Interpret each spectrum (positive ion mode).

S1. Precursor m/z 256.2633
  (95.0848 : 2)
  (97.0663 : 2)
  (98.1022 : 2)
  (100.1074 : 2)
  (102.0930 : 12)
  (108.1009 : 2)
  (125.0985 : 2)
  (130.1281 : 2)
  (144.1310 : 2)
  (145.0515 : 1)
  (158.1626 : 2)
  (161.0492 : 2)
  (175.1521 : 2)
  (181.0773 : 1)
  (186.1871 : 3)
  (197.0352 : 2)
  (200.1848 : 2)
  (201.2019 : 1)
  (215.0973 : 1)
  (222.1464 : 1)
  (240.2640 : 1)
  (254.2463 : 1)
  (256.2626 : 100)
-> Best ion formula, uncertain: C16H34NO+. tR 430 s.

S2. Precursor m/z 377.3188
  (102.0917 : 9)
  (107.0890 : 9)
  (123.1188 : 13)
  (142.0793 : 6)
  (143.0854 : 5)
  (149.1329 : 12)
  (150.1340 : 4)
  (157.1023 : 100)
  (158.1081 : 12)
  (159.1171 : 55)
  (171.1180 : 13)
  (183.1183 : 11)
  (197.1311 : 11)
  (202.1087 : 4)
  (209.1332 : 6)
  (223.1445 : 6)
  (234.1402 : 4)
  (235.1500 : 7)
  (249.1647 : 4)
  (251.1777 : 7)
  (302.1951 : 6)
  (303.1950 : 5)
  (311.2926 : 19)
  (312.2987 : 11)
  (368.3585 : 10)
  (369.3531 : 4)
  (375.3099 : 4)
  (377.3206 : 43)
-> Best ion formula, uncertain: C28H41+. This scan alone may not settle the call. tR 432 s.
Annotated peaks: 143.0854 C11H11+; 149.1329 C11H17+; 157.1023 C12H13+; 159.1171 C12H15+; 171.1180 C13H15+; 183.1183 C14H15+; 209.1332 C16H17+; 235.1500 C18H19+; 377.3206 C28H41+ precursor

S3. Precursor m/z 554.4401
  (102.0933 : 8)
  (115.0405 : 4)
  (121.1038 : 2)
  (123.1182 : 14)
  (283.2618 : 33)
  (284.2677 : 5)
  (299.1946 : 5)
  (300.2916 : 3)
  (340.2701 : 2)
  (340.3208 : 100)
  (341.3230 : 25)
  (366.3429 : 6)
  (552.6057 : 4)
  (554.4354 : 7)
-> Ion formula C32H60NO6+; adduct and structure open. Class: Fatty Acyls. This scan alone may not settle the call. tR 434 s.
Annotated peaks: 115.0405 C5H7O3+; 123.1182 C9H15+; 340.3208 C21H42NO2+

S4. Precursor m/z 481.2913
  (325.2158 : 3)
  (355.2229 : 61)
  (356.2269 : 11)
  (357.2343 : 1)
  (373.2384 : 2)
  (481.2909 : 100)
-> Best ion formula, uncertain: C28H42NaO5+. This scan alone may not settle the call. tR 439 s.

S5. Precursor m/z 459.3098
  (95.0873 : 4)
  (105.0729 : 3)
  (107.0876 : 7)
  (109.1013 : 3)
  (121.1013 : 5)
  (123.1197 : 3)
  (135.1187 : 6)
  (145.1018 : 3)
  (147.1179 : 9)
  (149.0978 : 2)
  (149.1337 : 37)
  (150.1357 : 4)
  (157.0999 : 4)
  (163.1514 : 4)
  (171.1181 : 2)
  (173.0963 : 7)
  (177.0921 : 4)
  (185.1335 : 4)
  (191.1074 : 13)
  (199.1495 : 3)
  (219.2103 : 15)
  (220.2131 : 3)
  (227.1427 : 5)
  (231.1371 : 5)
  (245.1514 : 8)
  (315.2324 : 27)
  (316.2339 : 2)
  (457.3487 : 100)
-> Ion formula C28H43O5+; adduct and structure open. This scan alone may not settle the call. tR 440 s.

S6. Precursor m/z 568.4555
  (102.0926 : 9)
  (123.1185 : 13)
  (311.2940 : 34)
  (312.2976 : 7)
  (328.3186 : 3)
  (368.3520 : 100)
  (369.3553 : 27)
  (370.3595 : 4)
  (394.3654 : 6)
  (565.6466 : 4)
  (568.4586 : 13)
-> Likely formula C33H61NO6 ([M+H]+, ion C33H62NO6+). This scan alone may not settle the call. tR 442 s.
Possible structures for C33H61NO6 [M+H]+ (probability): CCCCCCCCCCCCCCCCCC(=O)OCCN1C(C)(C)CC(OC(=O)CCC(=O)O)CC1(C)C (in silico): 0.18; not listed: 0.82
Annotated peaks: 102.0926 C5H12NO+; 311.2940 C20H39O2+; 368.3520 C23H46NO2+; 568.4586 C33H62NO6+ precursor

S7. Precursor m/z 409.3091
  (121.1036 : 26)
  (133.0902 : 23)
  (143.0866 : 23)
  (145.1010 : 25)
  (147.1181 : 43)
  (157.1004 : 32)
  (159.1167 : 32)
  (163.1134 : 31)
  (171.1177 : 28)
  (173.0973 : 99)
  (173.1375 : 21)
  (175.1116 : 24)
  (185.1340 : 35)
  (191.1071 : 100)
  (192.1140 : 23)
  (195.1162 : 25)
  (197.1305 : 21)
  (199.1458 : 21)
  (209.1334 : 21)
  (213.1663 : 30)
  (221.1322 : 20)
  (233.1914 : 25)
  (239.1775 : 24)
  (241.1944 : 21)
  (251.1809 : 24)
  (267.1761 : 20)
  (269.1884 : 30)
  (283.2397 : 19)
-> Best ion formula, uncertain: C28H41O2+. tR 442 s.
Annotated peaks: 143.0866 C11H11+; 145.1010 C11H13+; 147.1181 C11H15+; 159.1167 C12H15+; 163.1134 C11H15O+; 171.1177 C13H15+; 173.0973 C12H13O+; 175.1116 C12H15O+; 185.1340 C14H17+; 191.1071 C12H15O2+; 192.1140 C12H16O2+•; 195.1162 C15H15+; 209.1334 C16H17+; 221.1322 C17H17+; 233.1914 C16H25O+; 241.1944 C18H25+; 251.1809 C19H23+; 267.1761 C19H23O+

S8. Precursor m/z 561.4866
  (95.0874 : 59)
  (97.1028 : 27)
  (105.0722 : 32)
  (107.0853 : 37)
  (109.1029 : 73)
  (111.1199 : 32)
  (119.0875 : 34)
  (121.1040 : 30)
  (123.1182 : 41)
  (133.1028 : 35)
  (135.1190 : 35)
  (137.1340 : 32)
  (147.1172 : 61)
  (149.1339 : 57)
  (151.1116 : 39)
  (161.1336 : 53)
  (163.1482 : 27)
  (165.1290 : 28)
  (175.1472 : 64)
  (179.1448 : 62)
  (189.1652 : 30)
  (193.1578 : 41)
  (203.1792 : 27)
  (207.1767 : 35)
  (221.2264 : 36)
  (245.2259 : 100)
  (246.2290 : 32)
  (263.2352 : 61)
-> Ion formula C36H65O4+; adduct and structure open. tR 445 s.

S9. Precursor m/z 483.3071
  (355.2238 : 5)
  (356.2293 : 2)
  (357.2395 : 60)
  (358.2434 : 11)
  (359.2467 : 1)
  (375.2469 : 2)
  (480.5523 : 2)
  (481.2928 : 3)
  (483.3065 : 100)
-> Best ion formula, uncertain: C28H44NaO5+. tR 446 s.
Possible structures for C28H44O5 [M+Na]+ (probability): Chaxine D, CC(C)C(C)CCC(C)C1CCC2C(=CC(=O)OC3(C)CCC(O)CC3=O)C(=O)CCC21C: 0.23; not listed: 0.77
Annotated peaks: 355.2238 C21H32NaO3+; 357.2395 C21H34NaO3+; 483.3065 C28H44NaO5+ precursor

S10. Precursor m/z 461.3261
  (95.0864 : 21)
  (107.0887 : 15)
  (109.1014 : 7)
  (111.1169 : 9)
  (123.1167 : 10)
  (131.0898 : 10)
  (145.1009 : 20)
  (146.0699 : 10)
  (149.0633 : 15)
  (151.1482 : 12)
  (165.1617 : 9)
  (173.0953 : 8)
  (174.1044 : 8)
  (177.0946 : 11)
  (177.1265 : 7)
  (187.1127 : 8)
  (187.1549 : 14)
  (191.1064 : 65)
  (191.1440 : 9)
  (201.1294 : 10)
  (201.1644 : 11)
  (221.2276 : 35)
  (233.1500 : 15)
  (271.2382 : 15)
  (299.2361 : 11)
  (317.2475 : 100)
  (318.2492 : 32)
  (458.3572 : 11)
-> Best ion formula, uncertain: C28H45O5+. This scan alone may not settle the call. tR 446 s.
Possible structures for C28H44O5 [M+H]+ (probability): Chaxine D, CC(C)C(C)CCC(C)C1CCC2C(=CC(=O)OC3(C)CCC(O)CC3=O)C(=O)CCC21C: 0.14; C=C(CC(O)C(C)C1CCC2(O)C3=CC(=O)C4CC(O)C(O)CC4(C)C3CCC12C)C(C)C: 0.07; not listed: 0.79
Annotated peaks: 95.0864 C7H11+; 109.1014 C8H13+; 111.1169 C8H15+; 123.1167 C9H15+; 145.1009 C11H13+; 151.1482 C11H19+; 187.1127 C13H15O+; 191.1064 C12H15O2+; 191.1440 C13H19O+; 201.1294 C14H17O+; 201.1644 C15H21+; 221.2276 C16H29+; 299.2361 C21H31O+; 317.2475 C21H33O2+

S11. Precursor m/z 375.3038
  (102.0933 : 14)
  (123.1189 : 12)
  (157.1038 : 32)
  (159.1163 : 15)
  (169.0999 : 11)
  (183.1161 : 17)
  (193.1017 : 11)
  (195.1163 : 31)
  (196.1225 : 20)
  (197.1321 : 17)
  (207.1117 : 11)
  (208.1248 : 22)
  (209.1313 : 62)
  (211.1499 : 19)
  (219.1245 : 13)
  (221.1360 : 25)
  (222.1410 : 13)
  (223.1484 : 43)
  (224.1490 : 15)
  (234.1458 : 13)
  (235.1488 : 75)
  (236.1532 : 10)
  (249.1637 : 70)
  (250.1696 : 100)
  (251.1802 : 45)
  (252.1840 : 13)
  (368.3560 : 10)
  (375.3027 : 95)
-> No confident formula. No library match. tR 447 s.

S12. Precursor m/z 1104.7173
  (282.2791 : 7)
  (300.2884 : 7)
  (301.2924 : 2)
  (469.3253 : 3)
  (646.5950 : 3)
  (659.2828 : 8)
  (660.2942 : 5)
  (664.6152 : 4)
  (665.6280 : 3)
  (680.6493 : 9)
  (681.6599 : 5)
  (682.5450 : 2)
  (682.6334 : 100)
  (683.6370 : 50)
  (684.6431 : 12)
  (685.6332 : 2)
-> Tentatively MIPC-D (C24), CCCCCCCCCCCCCCCCCCCCCC(O)C(O)C(=O)NC(COP(=O)(O)OC1C(O)C(O)C(O)C(O)C1OC1OC(CO)C(O)C(O)C1O)C(O)C(O)CCCCCCCCCCCCCC or a related isomer (C54H106NO19P, [M+H]+). tR 453 s.
Possible structures for C54H106NO19P [M+H]+ (probability): MIPC-D (C24), CCCCCCCCCCCCCCCCCCCCCC(O)C(O)C(=O)NC(COP(=O)(O)OC1C(O)C(O)C(O)C(O)C1OC1OC(CO)C(O)C(O)C1O)C(O)C(O)CCCCCCCCCCCCCC: 0.16; not listed: 0.84
Annotated peaks: 282.2791 C18H36NO+; 682.6334 C42H84NO5+

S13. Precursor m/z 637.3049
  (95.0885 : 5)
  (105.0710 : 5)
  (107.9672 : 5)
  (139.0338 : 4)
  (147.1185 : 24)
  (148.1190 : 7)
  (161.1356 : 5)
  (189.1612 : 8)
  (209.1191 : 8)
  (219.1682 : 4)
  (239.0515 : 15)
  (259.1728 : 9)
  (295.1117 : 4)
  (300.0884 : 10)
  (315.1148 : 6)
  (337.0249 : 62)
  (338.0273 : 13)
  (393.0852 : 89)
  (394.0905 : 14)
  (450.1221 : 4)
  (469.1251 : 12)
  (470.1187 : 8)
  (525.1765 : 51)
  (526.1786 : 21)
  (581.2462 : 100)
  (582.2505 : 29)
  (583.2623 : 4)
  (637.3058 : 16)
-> Best ion formula, uncertain: C33H51O8P2+. tR 454 s.
Possible structures for C33H50O8P2 [M+H]+ (probability): CC(C)(C)c1ccc(OP2(=O)OCC3(CO2)COP(=O)(Oc2ccc(C(C)(C)C)cc2C(C)(C)C)OC3)c(C(C)(C)C)c1: 0.47; not listed: 0.53
Annotated peaks: 105.0710 C8H9+; 147.1185 C11H15+; 209.1191 C12H17O3+; 393.0852 C15H23O8P2+; 581.2462 C29H43O8P2+ (loss of C4H8); 637.3058 C33H51O8P2+ precursor

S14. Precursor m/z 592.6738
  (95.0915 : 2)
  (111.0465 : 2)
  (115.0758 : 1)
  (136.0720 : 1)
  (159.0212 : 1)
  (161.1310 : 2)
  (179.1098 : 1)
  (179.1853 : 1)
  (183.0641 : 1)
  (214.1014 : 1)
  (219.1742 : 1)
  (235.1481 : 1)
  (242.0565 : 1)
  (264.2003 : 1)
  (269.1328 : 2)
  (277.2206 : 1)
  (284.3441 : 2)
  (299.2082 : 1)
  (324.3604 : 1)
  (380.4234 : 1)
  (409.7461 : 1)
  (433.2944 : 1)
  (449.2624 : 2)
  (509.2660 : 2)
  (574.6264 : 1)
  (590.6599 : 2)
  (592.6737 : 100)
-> Best ion formula, uncertain: C41H86N+. tR 456 s.

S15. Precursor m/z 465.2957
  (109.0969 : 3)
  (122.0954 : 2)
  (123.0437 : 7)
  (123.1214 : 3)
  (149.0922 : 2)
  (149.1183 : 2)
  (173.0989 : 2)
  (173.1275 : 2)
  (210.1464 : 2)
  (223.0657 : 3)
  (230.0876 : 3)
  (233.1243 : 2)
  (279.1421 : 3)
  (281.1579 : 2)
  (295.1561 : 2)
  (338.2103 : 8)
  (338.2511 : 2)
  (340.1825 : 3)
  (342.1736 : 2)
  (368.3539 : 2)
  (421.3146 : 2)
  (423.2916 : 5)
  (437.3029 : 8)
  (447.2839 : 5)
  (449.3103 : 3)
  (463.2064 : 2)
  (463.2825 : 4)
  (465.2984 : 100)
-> Best ion formula, uncertain: C28H42NaO4+. Another ion of the same compound would help confirm this. tR 460 s.

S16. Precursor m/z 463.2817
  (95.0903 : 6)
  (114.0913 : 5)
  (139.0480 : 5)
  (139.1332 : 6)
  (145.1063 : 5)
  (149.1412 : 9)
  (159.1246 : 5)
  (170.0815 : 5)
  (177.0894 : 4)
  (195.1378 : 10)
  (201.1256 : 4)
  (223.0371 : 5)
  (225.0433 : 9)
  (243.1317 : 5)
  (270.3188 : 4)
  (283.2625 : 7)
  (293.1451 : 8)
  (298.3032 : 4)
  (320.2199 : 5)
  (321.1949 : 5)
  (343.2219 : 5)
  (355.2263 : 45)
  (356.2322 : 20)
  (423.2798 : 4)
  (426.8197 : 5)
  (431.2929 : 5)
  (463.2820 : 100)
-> Best ion formula, uncertain: C28H40NaO4+. This scan alone may not settle the call. tR 465 s.

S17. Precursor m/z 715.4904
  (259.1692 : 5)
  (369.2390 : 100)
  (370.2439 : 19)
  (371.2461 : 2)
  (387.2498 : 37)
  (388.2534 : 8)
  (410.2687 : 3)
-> Best ion formula, uncertain: C44H68NaO6+. tR 467 s.
Annotated peaks: 369.2390 C22H34NaO3+; 387.2498 C22H36NaO4+

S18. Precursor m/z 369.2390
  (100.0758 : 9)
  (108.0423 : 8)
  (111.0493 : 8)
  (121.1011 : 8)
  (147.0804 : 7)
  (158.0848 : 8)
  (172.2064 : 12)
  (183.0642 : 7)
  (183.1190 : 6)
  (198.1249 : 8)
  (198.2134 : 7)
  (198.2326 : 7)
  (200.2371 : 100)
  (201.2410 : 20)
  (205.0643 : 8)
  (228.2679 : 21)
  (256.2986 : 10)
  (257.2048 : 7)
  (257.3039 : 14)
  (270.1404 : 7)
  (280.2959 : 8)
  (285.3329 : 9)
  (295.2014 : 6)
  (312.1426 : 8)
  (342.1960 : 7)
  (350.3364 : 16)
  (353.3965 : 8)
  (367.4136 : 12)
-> Ion formula C22H34NaO3+; adduct and structure open. Another ion of the same compound would help confirm this. tR 468 s.

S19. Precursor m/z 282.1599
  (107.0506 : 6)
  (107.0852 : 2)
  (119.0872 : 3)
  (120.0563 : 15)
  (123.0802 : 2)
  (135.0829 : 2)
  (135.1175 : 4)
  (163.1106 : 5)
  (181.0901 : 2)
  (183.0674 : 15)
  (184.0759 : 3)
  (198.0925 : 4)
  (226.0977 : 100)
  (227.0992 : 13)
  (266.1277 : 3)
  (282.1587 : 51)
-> Mass differences fit C4H8 to 226.0977. Tentative formulas, best first: C17H20N3O+ 0.85. If right, neutral C17H19N3O, [M+H]+. If C17H20N3O+: fragment formulas: 226.0977 C13H12N3O+, 198.0925 C13H12NO+, 120.0563 C6H6N3+, 107.0506 C7H7O+. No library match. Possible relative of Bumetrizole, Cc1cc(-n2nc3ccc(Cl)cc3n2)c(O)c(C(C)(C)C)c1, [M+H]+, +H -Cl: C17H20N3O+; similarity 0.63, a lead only. tR 469 s.

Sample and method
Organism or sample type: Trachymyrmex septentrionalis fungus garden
Acquired on: maXis
Sample metadata: method: C18 reversed phase, ESI positive, maXis Q-TOF; material: fungus garden; extract: dichloromethane:methanol 2:1
Dataset: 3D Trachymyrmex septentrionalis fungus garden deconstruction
Tags: Trachymyrmex septentrionalis, Fungus garden
MassIVE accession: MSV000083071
